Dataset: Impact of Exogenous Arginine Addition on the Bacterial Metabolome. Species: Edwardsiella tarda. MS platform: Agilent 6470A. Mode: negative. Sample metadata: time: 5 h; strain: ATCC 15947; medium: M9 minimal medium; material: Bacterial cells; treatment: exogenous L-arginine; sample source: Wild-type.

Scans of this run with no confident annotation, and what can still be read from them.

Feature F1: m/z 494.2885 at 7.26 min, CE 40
(53.0461, 32), (78.9580, 70) <O3P->, (112.9843, 89), (116.8421, 30), (140.0101, 43) <C2H7NO4P->, (152.9956, 37), (199.1328, 82) <C11H19O3->, (218.8262, 151)
(218.8536, 162), (279.2331, 142) <C18H31O2->, (297.2081, 36), (297.2428, 999) <C18H33O3- loss of C5H12NO5P>, (345.9413, 58), (356.8847, 33), (473.9904, 31), (494.2914, 353) <C23H45NO8P- (precursor)>
Call: Ion C23H45NO8P-, likely [M-H]- of C23H46NO8P; structure open. This scan alone may not settle the call. Confidence 0.92. The spectrum may be mixed.

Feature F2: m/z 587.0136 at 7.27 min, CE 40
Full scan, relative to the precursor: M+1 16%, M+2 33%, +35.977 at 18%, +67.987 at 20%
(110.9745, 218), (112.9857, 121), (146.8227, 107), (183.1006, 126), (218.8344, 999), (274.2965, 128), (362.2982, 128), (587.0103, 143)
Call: Likely inorganic or metal-containing ion. Confidence 0.65.

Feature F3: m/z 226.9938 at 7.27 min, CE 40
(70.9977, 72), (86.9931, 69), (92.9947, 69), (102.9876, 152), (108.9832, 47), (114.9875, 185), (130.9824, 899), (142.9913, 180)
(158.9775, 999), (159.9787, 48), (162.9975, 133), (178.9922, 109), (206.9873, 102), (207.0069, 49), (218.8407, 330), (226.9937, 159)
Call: Ion formula probably C5H2F7O2-. The call may need more than this one scan. Some main peaks are unassigned, so the spectrum may be mixed. The spectrum may be mixed.

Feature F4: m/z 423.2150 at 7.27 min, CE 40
(55.0444, 73), (78.9579, 450) <O3P->, (82.0183, 72), (152.9945, 999) <C3H6O5P->, (159.0372, 74), (255.2325, 110) <C16H31O2- loss of C3H5O6P>, (278.9843, 170), (288.0850, 395)
(314.9863, 184), (342.9814, 95), (356.0725, 164), (362.9879, 155), (382.9877, 180), (402.9881, 209), (423.2168, 245) <C19H36O8P- (precursor)>
Call: Tentatively the lipid PA 16:0 (C19H37O8P, [M-H]-). Confidence 0.58. The spectrum may be mixed.

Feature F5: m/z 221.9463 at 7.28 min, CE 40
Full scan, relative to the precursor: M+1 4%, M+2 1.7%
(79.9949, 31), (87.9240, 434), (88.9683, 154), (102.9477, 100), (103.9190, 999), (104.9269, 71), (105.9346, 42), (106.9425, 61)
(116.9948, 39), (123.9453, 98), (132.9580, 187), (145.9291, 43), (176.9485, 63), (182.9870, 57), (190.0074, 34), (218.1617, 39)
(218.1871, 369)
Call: Likely inorganic or metal-containing ion. Confidence 0.80.

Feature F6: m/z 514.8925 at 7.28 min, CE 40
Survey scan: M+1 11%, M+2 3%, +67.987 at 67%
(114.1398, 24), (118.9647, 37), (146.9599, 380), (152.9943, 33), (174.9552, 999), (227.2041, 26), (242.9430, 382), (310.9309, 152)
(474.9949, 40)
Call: Likely inorganic or metal-containing ion. This scan alone may not settle the call. Confidence 0.78.

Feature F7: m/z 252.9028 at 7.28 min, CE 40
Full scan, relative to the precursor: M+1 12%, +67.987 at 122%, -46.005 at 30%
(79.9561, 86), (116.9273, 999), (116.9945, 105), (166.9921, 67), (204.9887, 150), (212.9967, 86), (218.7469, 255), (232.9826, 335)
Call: Likely inorganic or metal-containing ion. Confidence 0.80.

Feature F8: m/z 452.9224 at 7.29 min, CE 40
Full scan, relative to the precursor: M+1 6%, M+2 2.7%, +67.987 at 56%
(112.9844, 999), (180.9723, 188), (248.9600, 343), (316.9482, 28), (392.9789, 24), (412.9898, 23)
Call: Likely inorganic or metal-containing ion. Confidence 0.80.

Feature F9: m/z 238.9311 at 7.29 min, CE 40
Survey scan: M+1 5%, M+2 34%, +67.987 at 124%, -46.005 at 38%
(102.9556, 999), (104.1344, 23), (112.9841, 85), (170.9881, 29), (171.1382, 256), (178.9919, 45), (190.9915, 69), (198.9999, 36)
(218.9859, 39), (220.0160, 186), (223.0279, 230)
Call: Likely salt cluster ion: C3H3O6ClNa3-. Confidence 0.93.

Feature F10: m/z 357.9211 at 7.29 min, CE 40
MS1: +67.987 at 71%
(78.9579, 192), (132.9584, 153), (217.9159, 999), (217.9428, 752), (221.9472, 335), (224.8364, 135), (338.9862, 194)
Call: Likely inorganic or metal-containing ion. Confidence 0.65.

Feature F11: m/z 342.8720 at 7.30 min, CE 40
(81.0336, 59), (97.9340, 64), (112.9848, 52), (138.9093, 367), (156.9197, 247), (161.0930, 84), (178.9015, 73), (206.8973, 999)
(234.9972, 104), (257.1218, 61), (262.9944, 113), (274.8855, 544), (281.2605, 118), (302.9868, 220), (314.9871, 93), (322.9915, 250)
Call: Likely inorganic or metal-containing ion. Confidence 0.80. The spectrum may be mixed.

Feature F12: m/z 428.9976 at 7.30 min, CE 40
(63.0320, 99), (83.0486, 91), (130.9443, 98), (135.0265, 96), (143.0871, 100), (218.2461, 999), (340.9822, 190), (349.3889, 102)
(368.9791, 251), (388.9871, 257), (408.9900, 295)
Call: Likely inorganic or metal-containing ion. This scan alone may not settle the call. Confidence 0.78. The spectrum may be mixed.

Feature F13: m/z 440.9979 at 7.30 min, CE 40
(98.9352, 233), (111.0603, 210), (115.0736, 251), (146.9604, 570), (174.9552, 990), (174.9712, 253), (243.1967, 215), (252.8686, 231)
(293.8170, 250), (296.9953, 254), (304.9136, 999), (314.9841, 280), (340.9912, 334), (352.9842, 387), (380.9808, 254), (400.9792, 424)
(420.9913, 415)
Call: Likely inorganic or metal-containing ion. Confidence 0.80. The spectrum may be mixed.

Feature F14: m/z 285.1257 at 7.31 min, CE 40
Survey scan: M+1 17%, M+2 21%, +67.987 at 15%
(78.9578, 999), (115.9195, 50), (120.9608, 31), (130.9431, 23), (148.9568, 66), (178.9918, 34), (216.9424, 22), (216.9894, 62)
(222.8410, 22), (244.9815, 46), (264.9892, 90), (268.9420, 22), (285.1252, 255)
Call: Candidate ion formulas, none certain: C14H22O4P- 0.11. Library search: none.

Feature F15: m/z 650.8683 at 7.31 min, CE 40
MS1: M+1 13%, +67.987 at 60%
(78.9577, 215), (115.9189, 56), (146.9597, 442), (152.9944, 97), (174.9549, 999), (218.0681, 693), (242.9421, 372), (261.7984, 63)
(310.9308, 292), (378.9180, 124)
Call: Likely inorganic or metal-containing ion. Confidence 0.80.

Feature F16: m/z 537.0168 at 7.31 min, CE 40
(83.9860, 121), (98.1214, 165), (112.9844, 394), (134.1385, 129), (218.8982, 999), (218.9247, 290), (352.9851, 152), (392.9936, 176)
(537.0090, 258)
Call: Likely inorganic or metal-containing ion. Confidence 0.65. The spectrum may be mixed.

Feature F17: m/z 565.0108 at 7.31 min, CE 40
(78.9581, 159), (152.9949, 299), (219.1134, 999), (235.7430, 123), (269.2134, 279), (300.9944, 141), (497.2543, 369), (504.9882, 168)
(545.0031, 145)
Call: Formula: undetermined. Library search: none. The spectrum may be mixed.

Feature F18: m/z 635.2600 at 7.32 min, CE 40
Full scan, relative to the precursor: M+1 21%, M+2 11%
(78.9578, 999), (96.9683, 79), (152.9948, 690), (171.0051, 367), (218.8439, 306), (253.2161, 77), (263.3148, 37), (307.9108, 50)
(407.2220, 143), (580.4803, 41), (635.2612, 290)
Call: Candidate ion formulas, none certain: C25H49O14P2- 0.58. Top candidate: [M-H]- of C25H50O14P2. Assuming C25H49O14P2-: main product ions: 253.2161 C16H29O2-, 171.0051 C3H8O6P-, 152.9948 C3H6O5P-, 96.9683 H2O4P-, 78.9578 O3P-. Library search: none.

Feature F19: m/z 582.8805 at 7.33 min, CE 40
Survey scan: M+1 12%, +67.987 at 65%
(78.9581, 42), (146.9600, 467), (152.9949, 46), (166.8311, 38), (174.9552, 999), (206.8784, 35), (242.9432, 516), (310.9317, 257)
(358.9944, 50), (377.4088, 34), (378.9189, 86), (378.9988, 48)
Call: Likely inorganic or metal-containing ion. Confidence 0.80.

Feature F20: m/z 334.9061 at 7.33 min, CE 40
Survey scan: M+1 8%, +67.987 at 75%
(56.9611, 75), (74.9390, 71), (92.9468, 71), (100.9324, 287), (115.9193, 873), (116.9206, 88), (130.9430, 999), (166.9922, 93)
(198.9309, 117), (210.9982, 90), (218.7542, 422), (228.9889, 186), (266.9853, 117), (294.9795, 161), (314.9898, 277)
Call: Likely inorganic or metal-containing ion. Confidence 0.80.

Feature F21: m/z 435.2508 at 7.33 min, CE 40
(78.9578, 166) <O3P->, (80.9641, 165), (110.9840, 81) <CH4O4P->, (167.0107, 125) <C4H8O5P->, (185.0209, 57) <C4H10O6P->, (205.0394, 42), (219.9075, 246), (266.9867, 49)
(267.1970, 899) <C16H27O3- loss of C5H13O4P>, (267.2334, 999) <C17H31O2- loss of C4H9O5P>, (273.1354, 41), (290.9865, 46), (307.0066, 42), (311.9748, 113), (326.9849, 53), (328.9821, 56)
(346.9931, 48), (354.9811, 53), (366.9784, 41), (374.9870, 89), (394.9840, 76), (414.9920, 70)
Call: Ion C21H40O7P-, likely [M-H]- of C21H41O7P; structure open. Confidence 0.76. The spectrum may be mixed.
Possible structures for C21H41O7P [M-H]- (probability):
- CCCCCCCC=CCCCCCCCC(=O)OCC(O)COP(=O)(O)OC (in silico) 12%
- CCCCCCC1CC1CCCCCCCC(=O)OCC(O)COP(=O)(O)OC (in silico) 3%
- not listed 85%

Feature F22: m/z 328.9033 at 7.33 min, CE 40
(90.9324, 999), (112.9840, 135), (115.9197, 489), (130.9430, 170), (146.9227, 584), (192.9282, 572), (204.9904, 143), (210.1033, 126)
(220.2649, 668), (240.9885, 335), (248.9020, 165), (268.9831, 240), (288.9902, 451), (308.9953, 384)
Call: Likely inorganic or metal-containing ion. Confidence 0.80. The spectrum may be mixed.
